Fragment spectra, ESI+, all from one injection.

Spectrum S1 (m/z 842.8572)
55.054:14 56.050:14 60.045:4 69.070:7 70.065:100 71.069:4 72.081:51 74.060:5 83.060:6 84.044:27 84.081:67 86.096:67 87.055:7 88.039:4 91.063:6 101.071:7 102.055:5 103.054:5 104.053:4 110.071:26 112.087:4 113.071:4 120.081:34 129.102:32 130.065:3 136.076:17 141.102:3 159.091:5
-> By mass alone: 159.091 C10H11N2+, 136.076 C8H10NO+, 129.102 C6H13N2O+, 120.081 C8H10N+, 110.071 C5H8N3+, 101.071 C4H9N2O+, 87.055 C3H7N2O+, 86.096 C5H12N+, 84.081 C5H10N+, 84.044 C4H6NO+, 83.060 C4H7N2+, 72.081 C4H10N+, 70.065 C4H8N+, 69.070 C5H9+, 56.050 C3H6N+, 55.054 C4H7+. Eluted at 296 s.

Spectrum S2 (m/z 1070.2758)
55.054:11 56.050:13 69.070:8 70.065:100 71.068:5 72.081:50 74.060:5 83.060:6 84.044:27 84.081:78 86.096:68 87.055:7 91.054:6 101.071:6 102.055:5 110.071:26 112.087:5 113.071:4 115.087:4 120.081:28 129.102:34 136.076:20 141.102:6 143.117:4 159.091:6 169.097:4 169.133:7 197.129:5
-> By mass alone: 169.133 C9H17N2O+, 159.091 C10H11N2+, 141.102 C7H13N2O+, 136.076 C8H10NO+, 129.102 C6H13N2O+, 120.081 C8H10N+, 110.071 C5H8N3+, 101.071 C4H9N2O+, 91.054 C7H7+, 87.055 C3H7N2O+, 86.096 C5H12N+, 84.081 C5H10N+, 84.044 C4H6NO+, 83.060 C4H7N2+, 74.060 C3H8NO+, 72.081 C4H10N+, 70.065 C4H8N+, 69.070 C5H9+, 56.050 C3H6N+, 55.054 C4H7+. Eluted at 296 s.

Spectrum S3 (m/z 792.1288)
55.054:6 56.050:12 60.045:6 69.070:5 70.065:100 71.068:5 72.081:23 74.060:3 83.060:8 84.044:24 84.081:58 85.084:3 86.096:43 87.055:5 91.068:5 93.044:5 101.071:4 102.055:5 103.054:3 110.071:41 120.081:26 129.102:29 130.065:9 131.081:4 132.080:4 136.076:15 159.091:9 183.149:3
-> By mass alone: 159.091 C10H11N2+, 136.076 C8H10NO+, 130.065 C9H8N+, 129.102 C6H13N2O+, 120.081 C8H10N+, 110.071 C5H8N3+, 102.055 C4H8NO2+, 86.096 C5H12N+, 84.081 C5H10N+, 84.044 C4H6NO+, 83.060 C4H7N2+, 72.081 C4H10N+, 70.065 C4H8N+, 60.045 C2H6NO+, 56.050 C3H6N+, 55.054 C4H7+. Eluted at 297 s.

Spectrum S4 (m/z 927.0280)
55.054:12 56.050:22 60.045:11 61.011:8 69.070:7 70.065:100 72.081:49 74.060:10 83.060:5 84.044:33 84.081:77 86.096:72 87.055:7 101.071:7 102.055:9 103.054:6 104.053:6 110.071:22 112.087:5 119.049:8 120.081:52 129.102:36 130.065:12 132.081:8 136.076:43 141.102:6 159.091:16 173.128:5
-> By mass alone: 159.091 C10H11N2+, 141.102 C7H13N2O+, 136.076 C8H10NO+, 132.081 C9H10N+, 130.065 C9H8N+, 129.102 C6H13N2O+, 120.081 C8H10N+, 112.087 C5H10N3+, 110.071 C5H8N3+, 103.054 C8H7+, 102.055 C4H8NO2+, 101.071 C4H9N2O+, 87.055 C3H7N2O+, 86.096 C5H12N+, 84.081 C5H10N+, 84.044 C4H6NO+, 74.060 C3H8NO+, 72.081 C4H10N+, 70.065 C4H8N+, 69.070 C5H9+, 60.045 C2H6NO+, 56.050 C3H6N+, 55.054 C4H7+. Eluted at 297 s.

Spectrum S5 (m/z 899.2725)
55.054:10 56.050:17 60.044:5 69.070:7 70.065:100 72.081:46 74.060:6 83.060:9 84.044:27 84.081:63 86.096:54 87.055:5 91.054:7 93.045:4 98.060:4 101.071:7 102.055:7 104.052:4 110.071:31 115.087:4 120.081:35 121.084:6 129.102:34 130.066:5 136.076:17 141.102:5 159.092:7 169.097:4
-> By mass alone: 159.092 C10H11N2+, 136.076 C8H10NO+, 129.102 C6H13N2O+, 120.081 C8H10N+, 110.071 C5H8N3+, 102.055 C4H8NO2+, 101.071 C4H9N2O+, 91.054 C7H7+, 86.096 C5H12N+, 84.081 C5H10N+, 84.044 C4H6NO+, 83.060 C4H7N2+, 74.060 C3H8NO+, 72.081 C4H10N+, 70.065 C4H8N+, 69.070 C5H9+, 60.044 C2H6NO+, 56.050 C3H6N+, 55.054 C4H7+. Eluted at 297 s.

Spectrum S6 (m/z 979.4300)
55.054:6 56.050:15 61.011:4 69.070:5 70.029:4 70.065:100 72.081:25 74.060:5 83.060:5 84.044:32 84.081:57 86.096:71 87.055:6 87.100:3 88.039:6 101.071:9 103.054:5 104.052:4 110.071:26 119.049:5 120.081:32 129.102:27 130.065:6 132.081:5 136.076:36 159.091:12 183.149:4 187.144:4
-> By mass alone: 159.091 C10H11N2+, 136.076 C8H10NO+, 132.081 C9H10N+, 130.065 C9H8N+, 129.102 C6H13N2O+, 120.081 C8H10N+, 110.071 C5H8N3+, 101.071 C4H9N2O+, 88.039 C3H6NO2+, 87.055 C3H7N2O+, 86.096 C5H12N+, 84.081 C5H10N+, 84.044 C4H6NO+, 74.060 C3H8NO+, 72.081 C4H10N+, 70.065 C4H8N+, 56.050 C3H6N+, 55.054 C4H7+. Eluted at 297 s.

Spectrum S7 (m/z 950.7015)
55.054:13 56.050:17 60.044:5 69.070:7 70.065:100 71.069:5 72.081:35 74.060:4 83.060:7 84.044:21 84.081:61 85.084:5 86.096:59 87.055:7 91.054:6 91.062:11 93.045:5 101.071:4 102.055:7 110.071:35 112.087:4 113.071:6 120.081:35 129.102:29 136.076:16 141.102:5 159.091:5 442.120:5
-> By mass alone: 136.076 C8H10NO+, 129.102 C6H13N2O+, 120.081 C8H10N+, 113.071 C5H9N2O+, 110.071 C5H8N3+, 102.055 C4H8NO2+, 91.054 C7H7+, 87.055 C3H7N2O+, 86.096 C5H12N+, 84.081 C5H10N+, 84.044 C4H6NO+, 83.060 C4H7N2+, 72.081 C4H10N+, 70.065 C4H8N+, 69.070 C5H9+, 56.050 C3H6N+, 55.054 C4H7+. Eluted at 298 s.

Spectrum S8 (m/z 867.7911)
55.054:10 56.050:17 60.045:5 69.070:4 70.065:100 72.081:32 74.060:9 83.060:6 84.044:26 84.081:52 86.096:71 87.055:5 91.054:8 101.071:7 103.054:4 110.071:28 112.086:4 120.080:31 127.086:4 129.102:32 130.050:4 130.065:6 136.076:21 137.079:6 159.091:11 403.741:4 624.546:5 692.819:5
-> By mass alone: 159.091 C10H11N2+, 136.076 C8H10NO+, 130.065 C9H8N+, 129.102 C6H13N2O+, 120.080 C8H10N+, 110.071 C5H8N3+, 101.071 C4H9N2O+, 91.054 C7H7+, 87.055 C3H7N2O+, 86.096 C5H12N+, 84.081 C5H10N+, 84.044 C4H6NO+, 83.060 C4H7N2+, 74.060 C3H8NO+, 72.081 C4H10N+, 70.065 C4H8N+, 56.050 C3H6N+, 55.054 C4H7+. Eluted at 298 s.

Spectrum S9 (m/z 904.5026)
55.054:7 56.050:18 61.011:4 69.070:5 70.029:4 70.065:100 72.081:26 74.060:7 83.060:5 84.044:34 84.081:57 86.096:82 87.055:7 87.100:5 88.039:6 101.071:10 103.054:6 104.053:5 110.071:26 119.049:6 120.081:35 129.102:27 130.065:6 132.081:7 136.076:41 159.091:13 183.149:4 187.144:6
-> By mass alone: 159.091 C10H11N2+, 136.076 C8H10NO+, 132.081 C9H10N+, 130.065 C9H8N+, 129.102 C6H13N2O+, 120.081 C8H10N+, 110.071 C5H8N3+, 103.054 C8H7+, 101.071 C4H9N2O+, 88.039 C3H6NO2+, 87.055 C3H7N2O+, 86.096 C5H12N+, 84.081 C5H10N+, 84.044 C4H6NO+, 74.060 C3H8NO+, 72.081 C4H10N+, 70.065 C4H8N+, 69.070 C5H9+, 56.050 C3H6N+, 55.054 C4H7+. Eluted at 299 s.

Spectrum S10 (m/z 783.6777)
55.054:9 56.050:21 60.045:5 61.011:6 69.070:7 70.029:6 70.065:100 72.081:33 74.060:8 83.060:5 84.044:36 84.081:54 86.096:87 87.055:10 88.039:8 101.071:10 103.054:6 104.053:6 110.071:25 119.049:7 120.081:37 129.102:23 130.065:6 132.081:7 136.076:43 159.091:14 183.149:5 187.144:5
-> By mass alone: 159.091 C10H11N2+, 136.076 C8H10NO+, 132.081 C9H10N+, 130.065 C9H8N+, 129.102 C6H13N2O+, 120.081 C8H10N+, 110.071 C5H8N3+, 103.054 C8H7+, 101.071 C4H9N2O+, 88.039 C3H6NO2+, 87.055 C3H7N2O+, 86.096 C5H12N+, 84.081 C5H10N+, 84.044 C4H6NO+, 74.060 C3H8NO+, 72.081 C4H10N+, 70.065 C4H8N+, 70.029 C3H4NO+, 69.070 C5H9+, 56.050 C3H6N+, 55.054 C4H7+. Eluted at 300 s.

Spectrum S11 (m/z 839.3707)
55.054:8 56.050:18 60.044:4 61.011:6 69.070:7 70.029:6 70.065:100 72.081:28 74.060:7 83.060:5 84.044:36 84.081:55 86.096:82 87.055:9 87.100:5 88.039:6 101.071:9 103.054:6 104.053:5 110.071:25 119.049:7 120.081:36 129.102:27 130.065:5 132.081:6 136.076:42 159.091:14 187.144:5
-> By mass alone: 159.091 C10H11N2+, 136.076 C8H10NO+, 132.081 C9H10N+, 130.065 C9H8N+, 129.102 C6H13N2O+, 120.081 C8H10N+, 110.071 C5H8N3+, 103.054 C8H7+, 101.071 C4H9N2O+, 88.039 C3H6NO2+, 87.055 C3H7N2O+, 86.096 C5H12N+, 84.081 C5H10N+, 84.044 C4H6NO+, 74.060 C3H8NO+, 72.081 C4H10N+, 70.065 C4H8N+, 70.029 C3H4NO+, 69.070 C5H9+, 56.050 C3H6N+, 55.054 C4H7+. Eluted at 300 s.

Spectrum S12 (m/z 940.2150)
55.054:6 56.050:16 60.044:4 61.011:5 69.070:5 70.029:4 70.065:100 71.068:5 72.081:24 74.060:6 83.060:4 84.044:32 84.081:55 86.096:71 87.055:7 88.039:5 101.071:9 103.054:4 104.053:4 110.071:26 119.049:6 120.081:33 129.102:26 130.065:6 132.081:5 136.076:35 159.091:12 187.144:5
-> By mass alone: 159.091 C10H11N2+, 136.076 C8H10NO+, 132.081 C9H10N+, 130.065 C9H8N+, 129.102 C6H13N2O+, 120.081 C8H10N+, 110.071 C5H8N3+, 101.071 C4H9N2O+, 87.055 C3H7N2O+, 86.096 C5H12N+, 84.081 C5H10N+, 84.044 C4H6NO+, 74.060 C3H8NO+, 72.081 C4H10N+, 70.065 C4H8N+, 56.050 C3H6N+, 55.054 C4H7+. Eluted at 301 s.

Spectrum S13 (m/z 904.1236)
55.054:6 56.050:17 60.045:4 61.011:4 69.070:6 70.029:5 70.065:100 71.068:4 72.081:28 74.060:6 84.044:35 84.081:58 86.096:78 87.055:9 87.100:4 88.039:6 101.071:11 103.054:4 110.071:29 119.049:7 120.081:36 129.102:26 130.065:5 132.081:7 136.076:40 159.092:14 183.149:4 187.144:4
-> By mass alone: 159.092 C10H11N2+, 136.076 C8H10NO+, 132.081 C9H10N+, 130.065 C9H8N+, 129.102 C6H13N2O+, 120.081 C8H10N+, 110.071 C5H8N3+, 101.071 C4H9N2O+, 88.039 C3H6NO2+, 87.055 C3H7N2O+, 86.096 C5H12N+, 84.081 C5H10N+, 84.044 C4H6NO+, 74.060 C3H8NO+, 72.081 C4H10N+, 70.065 C4H8N+, 70.029 C3H4NO+, 69.070 C5H9+, 56.050 C3H6N+, 55.054 C4H7+. Eluted at 301 s.

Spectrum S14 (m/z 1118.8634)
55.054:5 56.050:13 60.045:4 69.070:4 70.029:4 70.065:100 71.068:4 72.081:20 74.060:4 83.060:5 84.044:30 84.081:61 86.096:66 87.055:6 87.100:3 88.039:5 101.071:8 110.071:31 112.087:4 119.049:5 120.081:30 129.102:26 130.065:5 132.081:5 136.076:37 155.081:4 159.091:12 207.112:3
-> By mass alone: 159.091 C10H11N2+, 136.076 C8H10NO+, 132.081 C9H10N+, 129.102 C6H13N2O+, 120.081 C8H10N+, 110.071 C5H8N3+, 101.071 C4H9N2O+, 87.055 C3H7N2O+, 86.096 C5H12N+, 84.081 C5H10N+, 84.044 C4H6NO+, 83.060 C4H7N2+, 72.081 C4H10N+, 70.065 C4H8N+, 56.050 C3H6N+, 55.054 C4H7+. Eluted at 302 s.

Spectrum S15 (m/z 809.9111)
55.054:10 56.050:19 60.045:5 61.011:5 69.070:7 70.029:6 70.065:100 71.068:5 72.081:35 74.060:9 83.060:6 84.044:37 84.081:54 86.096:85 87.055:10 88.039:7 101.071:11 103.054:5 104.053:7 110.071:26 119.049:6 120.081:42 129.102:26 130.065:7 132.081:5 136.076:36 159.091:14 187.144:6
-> By mass alone: 159.091 C10H11N2+, 136.076 C8H10NO+, 132.081 C9H10N+, 130.065 C9H8N+, 129.102 C6H13N2O+, 120.081 C8H10N+, 110.071 C5H8N3+, 103.054 C8H7+, 101.071 C4H9N2O+, 88.039 C3H6NO2+, 87.055 C3H7N2O+, 86.096 C5H12N+, 84.081 C5H10N+, 84.044 C4H6NO+, 83.060 C4H7N2+, 74.060 C3H8NO+, 72.081 C4H10N+, 70.065 C4H8N+, 70.029 C3H4NO+, 69.070 C5H9+, 56.050 C3H6N+, 55.054 C4H7+. Eluted at 302 s.

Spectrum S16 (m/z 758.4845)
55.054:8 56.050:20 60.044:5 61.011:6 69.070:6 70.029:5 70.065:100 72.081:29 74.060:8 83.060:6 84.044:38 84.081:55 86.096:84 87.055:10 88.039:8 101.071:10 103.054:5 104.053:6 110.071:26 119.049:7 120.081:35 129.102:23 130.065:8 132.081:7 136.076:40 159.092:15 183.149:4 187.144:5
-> By mass alone: 159.092 C10H11N2+, 136.076 C8H10NO+, 132.081 C9H10N+, 130.065 C9H8N+, 129.102 C6H13N2O+, 120.081 C8H10N+, 110.071 C5H8N3+, 101.071 C4H9N2O+, 88.039 C3H6NO2+, 87.055 C3H7N2O+, 86.096 C5H12N+, 84.081 C5H10N+, 84.044 C4H6NO+, 83.060 C4H7N2+, 74.060 C3H8NO+, 72.081 C4H10N+, 70.065 C4H8N+, 69.070 C5H9+, 56.050 C3H6N+, 55.054 C4H7+. Eluted at 302 s.

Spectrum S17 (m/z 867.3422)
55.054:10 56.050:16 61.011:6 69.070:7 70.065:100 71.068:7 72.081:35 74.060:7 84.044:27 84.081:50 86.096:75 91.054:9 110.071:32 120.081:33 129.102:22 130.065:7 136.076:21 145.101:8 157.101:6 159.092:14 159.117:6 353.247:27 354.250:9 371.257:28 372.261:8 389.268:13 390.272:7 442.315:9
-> By mass alone: 159.117 C12H15+, 159.092 C10H11N2+, 157.101 C12H13+, 145.101 C11H13+, 136.076 C8H10NO+, 130.065 C9H8N+, 129.102 C6H13N2O+, 120.081 C8H10N+, 110.071 C5H8N3+, 91.054 C7H7+, 86.096 C5H12N+, 84.081 C5H10N+, 84.044 C4H6NO+, 74.060 C3H8NO+, 72.081 C4H10N+, 70.065 C4H8N+, 69.070 C5H9+, 56.050 C3H6N+, 55.054 C4H7+. Eluted at 303 s.

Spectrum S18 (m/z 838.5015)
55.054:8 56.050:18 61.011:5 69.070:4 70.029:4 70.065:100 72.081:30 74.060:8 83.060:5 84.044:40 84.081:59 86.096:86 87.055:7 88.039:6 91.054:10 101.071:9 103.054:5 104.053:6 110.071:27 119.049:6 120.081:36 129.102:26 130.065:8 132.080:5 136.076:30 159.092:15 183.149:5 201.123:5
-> By mass alone: 159.092 C10H11N2+, 136.076 C8H10NO+, 132.080 C9H10N+, 130.065 C9H8N+, 129.102 C6H13N2O+, 120.081 C8H10N+, 110.071 C5H8N3+, 101.071 C4H9N2O+, 91.054 C7H7+, 88.039 C3H6NO2+, 87.055 C3H7N2O+, 86.096 C5H12N+, 84.081 C5H10N+, 84.044 C4H6NO+, 83.060 C4H7N2+, 74.060 C3H8NO+, 72.081 C4H10N+, 70.065 C4H8N+, 56.050 C3H6N+, 55.054 C4H7+. Eluted at 303 s.

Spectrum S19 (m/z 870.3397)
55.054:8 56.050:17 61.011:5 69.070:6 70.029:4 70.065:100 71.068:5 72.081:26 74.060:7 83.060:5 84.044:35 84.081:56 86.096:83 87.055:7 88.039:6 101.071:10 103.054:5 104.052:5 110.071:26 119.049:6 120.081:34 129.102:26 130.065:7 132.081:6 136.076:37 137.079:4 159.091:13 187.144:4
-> By mass alone: 159.091 C10H11N2+, 136.076 C8H10NO+, 132.081 C9H10N+, 130.065 C9H8N+, 129.102 C6H13N2O+, 120.081 C8H10N+, 110.071 C5H8N3+, 101.071 C4H9N2O+, 88.039 C3H6NO2+, 87.055 C3H7N2O+, 86.096 C5H12N+, 84.081 C5H10N+, 84.044 C4H6NO+, 83.060 C4H7N2+, 74.060 C3H8NO+, 72.081 C4H10N+, 70.065 C4H8N+, 69.070 C5H9+, 56.050 C3H6N+, 55.054 C4H7+. Eluted at 304 s.

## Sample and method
Sample origin: Mus musculus
Instrument: Q Exactive
Genotype: Baat knockout
Extract: 70% methanol
Material: liver
Data set: BAAT knockout mouse metabolome
Tags: Mouse, bile acid, BAAT
MassIVE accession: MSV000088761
